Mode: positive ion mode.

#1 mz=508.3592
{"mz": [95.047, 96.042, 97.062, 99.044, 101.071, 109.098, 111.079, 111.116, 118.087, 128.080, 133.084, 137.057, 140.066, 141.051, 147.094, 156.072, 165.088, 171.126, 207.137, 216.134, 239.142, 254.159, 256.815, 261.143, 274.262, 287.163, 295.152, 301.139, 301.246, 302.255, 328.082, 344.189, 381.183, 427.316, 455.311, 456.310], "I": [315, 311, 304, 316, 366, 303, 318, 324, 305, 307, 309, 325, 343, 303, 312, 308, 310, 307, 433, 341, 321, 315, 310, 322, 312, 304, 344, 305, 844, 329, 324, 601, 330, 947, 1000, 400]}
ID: Tentative composition C29H50NO6+. Retention 28.6 min.

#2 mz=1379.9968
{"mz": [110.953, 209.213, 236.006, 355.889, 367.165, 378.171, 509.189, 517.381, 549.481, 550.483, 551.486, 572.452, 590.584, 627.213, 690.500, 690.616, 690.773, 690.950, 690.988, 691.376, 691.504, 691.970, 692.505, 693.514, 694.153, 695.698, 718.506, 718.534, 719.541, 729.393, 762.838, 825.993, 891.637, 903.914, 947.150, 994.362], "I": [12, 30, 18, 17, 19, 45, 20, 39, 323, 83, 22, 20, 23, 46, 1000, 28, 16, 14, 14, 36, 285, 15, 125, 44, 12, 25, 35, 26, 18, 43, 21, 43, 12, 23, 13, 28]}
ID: The ion is C74H145N2O16P2+. Another ion of the same compound would help confirm this. Some main peaks are unassigned, so the spectrum may be mixed. Retention 36.8 min.

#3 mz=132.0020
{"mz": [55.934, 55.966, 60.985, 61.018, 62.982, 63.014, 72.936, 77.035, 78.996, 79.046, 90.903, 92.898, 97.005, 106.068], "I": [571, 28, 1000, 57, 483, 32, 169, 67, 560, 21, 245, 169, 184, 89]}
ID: Reads as inorganic or metal-containing ion. (p = 0.80). Retention 17.7 min.

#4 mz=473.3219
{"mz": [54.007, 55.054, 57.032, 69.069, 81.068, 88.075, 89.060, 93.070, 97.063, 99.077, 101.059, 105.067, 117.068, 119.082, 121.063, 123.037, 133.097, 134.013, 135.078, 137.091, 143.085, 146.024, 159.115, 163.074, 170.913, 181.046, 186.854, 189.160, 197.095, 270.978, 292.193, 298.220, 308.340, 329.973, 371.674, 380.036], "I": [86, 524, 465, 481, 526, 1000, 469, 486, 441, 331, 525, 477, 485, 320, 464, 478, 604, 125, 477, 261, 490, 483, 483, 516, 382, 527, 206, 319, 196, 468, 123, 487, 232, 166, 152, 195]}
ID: Tentative composition C29H45O5+. A better scan would help confirm this. Some main peaks are unassigned, so the spectrum may be mixed. Retention 28.7 min.

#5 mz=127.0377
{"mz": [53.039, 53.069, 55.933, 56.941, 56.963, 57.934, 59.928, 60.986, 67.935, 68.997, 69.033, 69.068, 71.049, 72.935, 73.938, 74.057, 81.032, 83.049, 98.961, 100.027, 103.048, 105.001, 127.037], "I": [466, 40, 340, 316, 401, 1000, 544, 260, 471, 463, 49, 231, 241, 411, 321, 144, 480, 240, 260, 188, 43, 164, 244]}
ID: Tentative composition C6H7O3+. Some main peaks are unassigned, so the spectrum may be mixed. Retention 16.2 min.

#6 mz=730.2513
{"mz": [70.066, 72.081, 127.038, 145.048, 163.058, 187.059, 205.069, 205.091, 225.072, 235.060, 254.074, 268.195, 271.079, 289.088, 292.095, 307.102, 308.106, 349.110, 355.206, 379.124, 397.109, 397.181, 399.194, 400.186, 403.122, 415.119, 416.122, 433.133, 451.144, 541.186, 551.167, 569.146, 609.596, 655.870, 696.111, 715.343], "I": [104, 101, 1000, 445, 250, 489, 102, 122, 100, 105, 102, 107, 618, 578, 102, 192, 100, 160, 100, 102, 228, 94, 101, 101, 113, 356, 201, 675, 111, 100, 102, 100, 100, 109, 100, 100], "ann": ["", "", "C6H7O3+", "C6H9O4+", "C6H11O5+", "C8H11O5+", "C8H13O6+", "", "C11H13O5+", "C15H9NO2+•", "", "", "C12H15O7+", "C12H17O8+", "C18H14NO3+", "C15H17NO6+•", "C22H14NO+", "C14H21O10+", "C19H31O6+", "C18H21NO8+•", "C18H21O10+", "C20H29O8+", "C27H27O3+", "C26H26NO3+", "C17H23O11+", "C18H23O11+", "", "", "", "C25H33O13+ (C7H11NO5 lost)", "", "C25H29O15+ (C7H15NO3 lost)", "", "", "", ""]}
ID: Tentative composition C32H44NO18+. (p = 0.80). Retention 22.4 min.

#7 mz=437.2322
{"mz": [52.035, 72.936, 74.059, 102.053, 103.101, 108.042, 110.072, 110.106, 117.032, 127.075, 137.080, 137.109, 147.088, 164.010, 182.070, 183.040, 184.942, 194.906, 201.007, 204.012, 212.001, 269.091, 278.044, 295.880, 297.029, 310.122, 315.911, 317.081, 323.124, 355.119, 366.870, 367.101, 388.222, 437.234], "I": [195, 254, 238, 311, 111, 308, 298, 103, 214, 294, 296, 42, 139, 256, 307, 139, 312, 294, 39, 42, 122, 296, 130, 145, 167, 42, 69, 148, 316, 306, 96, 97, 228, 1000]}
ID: Tentative composition C18H38NaO10+. Another ion of the same compound would help confirm this. Retention 20.5 min.

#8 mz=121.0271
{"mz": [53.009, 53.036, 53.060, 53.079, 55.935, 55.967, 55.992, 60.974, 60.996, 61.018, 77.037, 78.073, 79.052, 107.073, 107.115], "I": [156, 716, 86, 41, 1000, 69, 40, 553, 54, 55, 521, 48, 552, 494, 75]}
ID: Tentative composition C7H5O2+. A better scan would help confirm this. Some main peaks are unassigned, so the spectrum may be mixed. Retention 15.5 min.

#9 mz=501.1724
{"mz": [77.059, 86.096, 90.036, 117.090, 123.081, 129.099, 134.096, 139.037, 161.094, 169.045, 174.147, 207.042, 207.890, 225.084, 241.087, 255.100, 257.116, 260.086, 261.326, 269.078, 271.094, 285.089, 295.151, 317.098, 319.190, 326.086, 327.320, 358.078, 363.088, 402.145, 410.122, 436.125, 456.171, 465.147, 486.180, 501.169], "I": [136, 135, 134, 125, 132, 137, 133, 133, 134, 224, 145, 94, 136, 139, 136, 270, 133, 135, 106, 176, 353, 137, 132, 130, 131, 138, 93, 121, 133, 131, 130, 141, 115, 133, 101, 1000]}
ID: Fragments with one fitting formula: 134.096 C9H12N+, 86.096 C5H12N+, 77.059 C3H9O2+. Commonly read as 86.096 (leucine or isoleucine immonium), though other structures fit. No formula scored well. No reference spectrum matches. Retention 22.8 min.

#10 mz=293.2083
{"mz": [55.054, 55.085, 67.054, 77.039, 79.053, 79.078, 79.093, 81.031, 91.051, 95.049, 95.102, 97.107, 105.068, 105.101, 105.112, 106.076, 107.047, 108.054, 109.074, 111.078, 115.052, 119.084, 121.064, 151.110, 164.116, 177.124, 191.142, 274.900], "I": [1000, 61, 293, 443, 839, 55, 40, 294, 81, 878, 66, 108, 880, 96, 38, 290, 870, 518, 303, 37, 305, 318, 864, 196, 574, 170, 313, 141], "ann": ["C4H7+", "", "C5H7+", "", "C6H7+", "", "", "", "", "C6H7O+ (C12H22O2 lost)", "", "", "", "", "", "C8H10+•", "", "", "", "", "C9H7+ (C9H22O3 lost)", "C9H11+ (C9H18O3 lost)", "C8H9O+ (C10H20O2 lost)", "C10H15O+ (C8H14O2 lost)", "", "", "C13H19O+ (C5H10O2 lost)", ""]}
ID: Tentative composition C18H29O3+. (p = 0.80). Retention 29.3 min.

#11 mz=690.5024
{"mz": [55.053, 57.070, 62.060, 67.054, 69.069, 71.085, 81.069, 82.072, 83.084, 84.088, 85.065, 85.101, 93.069, 95.084, 97.063, 97.100, 109.102, 121.100, 123.115, 124.117, 135.117, 137.058, 237.217, 239.234, 240.235, 274.274, 280.260, 311.261, 320.229, 337.217, 356.179, 377.192, 406.256, 449.253, 549.483, 550.488], "I": [94, 338, 93, 248, 279, 188, 1000, 102, 197, 96, 189, 197, 96, 660, 94, 310, 431, 95, 128, 93, 95, 96, 161, 445, 105, 97, 262, 104, 100, 93, 98, 96, 98, 99, 205, 348], "ann": ["C4H7+", "C4H9+", "C2H8NO+", "C5H7+", "C5H9+", "C5H11+", "C6H9+", "", "", "", "", "C6H13+", "C7H9+", "C7H11+", "C6H9O+", "C7H13+", "", "C9H13+", "", "", "C10H15+", "C8H9O2+", "", "C16H31O+", "", "", "C18H34NO+", "", "", "", "C14H31NO7P+", "", "", "", "C35H65O4+ (C2H8NO4P lost)", "C31H69NO4P+ (C6H4O4 lost)"]}
ID: Likely formula C37H72NO8P ([M+H]+, ion C37H73NO8P+). Likely class: Glycerophospholipids. (p = 0.97). Retention 28.9 min.

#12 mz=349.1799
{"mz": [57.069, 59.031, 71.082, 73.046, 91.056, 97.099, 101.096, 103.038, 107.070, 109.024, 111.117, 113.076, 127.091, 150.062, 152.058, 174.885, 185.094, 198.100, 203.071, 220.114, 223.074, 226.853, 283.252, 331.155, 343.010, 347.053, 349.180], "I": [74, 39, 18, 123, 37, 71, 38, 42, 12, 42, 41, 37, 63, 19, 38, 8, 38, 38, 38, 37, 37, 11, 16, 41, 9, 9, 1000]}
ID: Fragments with one fitting formula: 107.070 C4H11O3+, 103.038 C4H7O3+, 57.069 C4H9+. No formula scored well. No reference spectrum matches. Retention 19.0 min.

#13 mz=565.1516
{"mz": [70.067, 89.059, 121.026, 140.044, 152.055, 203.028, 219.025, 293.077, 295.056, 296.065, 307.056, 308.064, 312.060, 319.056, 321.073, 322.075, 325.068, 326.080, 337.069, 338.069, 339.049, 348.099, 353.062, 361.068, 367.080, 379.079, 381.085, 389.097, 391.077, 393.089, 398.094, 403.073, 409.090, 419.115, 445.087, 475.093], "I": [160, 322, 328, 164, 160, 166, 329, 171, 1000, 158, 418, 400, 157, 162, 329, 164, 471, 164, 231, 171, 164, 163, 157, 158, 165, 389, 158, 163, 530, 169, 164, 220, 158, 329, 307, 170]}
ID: Fragments with one fitting formula: 140.044 C5H6N3O2+, 89.059 C4H9O2+. Commonly read as 89.059 (polyethylene glycol unit), though other structures fit. No formula scored well. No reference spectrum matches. Retention 21.3 min.

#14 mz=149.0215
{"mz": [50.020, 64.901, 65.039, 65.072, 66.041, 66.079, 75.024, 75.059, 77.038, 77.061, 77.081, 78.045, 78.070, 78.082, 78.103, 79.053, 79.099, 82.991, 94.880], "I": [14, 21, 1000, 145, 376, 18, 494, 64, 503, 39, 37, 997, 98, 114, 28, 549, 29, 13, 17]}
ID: Tentative composition C8H5O3+. A better scan would help confirm this. Some main peaks are unassigned, so the spectrum may be mixed. Retention 31.5 min.

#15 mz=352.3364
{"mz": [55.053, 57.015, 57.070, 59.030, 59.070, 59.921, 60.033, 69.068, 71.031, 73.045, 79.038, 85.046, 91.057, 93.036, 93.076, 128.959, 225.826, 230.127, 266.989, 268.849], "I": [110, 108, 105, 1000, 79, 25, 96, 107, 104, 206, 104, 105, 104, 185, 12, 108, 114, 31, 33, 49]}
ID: Fragments with one fitting formula: 79.038 C2H7O3+, 57.070 C4H9+, 55.053 C4H7+. No formula scored well. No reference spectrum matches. Retention 10.3 min.

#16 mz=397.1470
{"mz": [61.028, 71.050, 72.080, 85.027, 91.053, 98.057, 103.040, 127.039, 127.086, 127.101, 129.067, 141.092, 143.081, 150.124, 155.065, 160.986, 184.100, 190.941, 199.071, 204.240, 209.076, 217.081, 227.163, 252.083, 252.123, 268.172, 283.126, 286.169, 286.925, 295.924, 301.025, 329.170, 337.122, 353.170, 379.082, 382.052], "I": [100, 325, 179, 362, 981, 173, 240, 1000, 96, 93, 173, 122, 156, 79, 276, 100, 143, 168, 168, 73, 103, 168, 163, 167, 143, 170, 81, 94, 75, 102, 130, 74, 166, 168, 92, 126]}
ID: Fragments with one fitting formula: 127.086 C6H11N2O+, 72.080 C4H10N+, 61.028 C2H5O2+. No formula scored well. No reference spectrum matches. Retention 21.6 min.

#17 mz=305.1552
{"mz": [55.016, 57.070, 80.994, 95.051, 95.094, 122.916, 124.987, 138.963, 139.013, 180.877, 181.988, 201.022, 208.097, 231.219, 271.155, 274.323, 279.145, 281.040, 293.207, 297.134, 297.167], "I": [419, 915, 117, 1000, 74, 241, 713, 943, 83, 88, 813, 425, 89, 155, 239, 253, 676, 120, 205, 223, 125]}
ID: Fragments with one fitting formula: 57.070 C4H9+, 55.016 C3H3O+. No formula scored well. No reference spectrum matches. Retention 7.3 min.

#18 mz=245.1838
{"mz": [55.052, 57.056, 58.067, 59.039, 69.070, 69.890, 76.001, 84.046, 84.080, 84.116, 84.956, 86.096, 107.049, 107.092, 115.053, 115.099, 196.209, 199.806, 223.026, 225.184], "I": [78, 400, 208, 116, 853, 15, 10, 198, 236, 20, 56, 1000, 202, 24, 214, 11, 50, 17, 50, 51], "ann": ["", "", "", "", "C5H9+ (C7H16N2O3 lost)", "", "", "", "C5H10N+ (C7H15NO3 lost)", "", "", "C5H12N+ (C7H13NO3 lost)", "C7H7O+ (C5H18N2O2 lost)", "", "C9H7+ (C3H18N2O3 lost)", "", "", "", "", ""]}
ID: Likely formula C12H24N2O3 ([M+H]+, ion C12H25N2O3+). (p = 0.71). Retention 18.9 min.

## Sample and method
Species: Brachypodium distachyon
Acquired on: 6520 Quadrupole Time-of-Flight LC/MS
Strain: Bd21 and SBW25
Material: plant growth solution
Data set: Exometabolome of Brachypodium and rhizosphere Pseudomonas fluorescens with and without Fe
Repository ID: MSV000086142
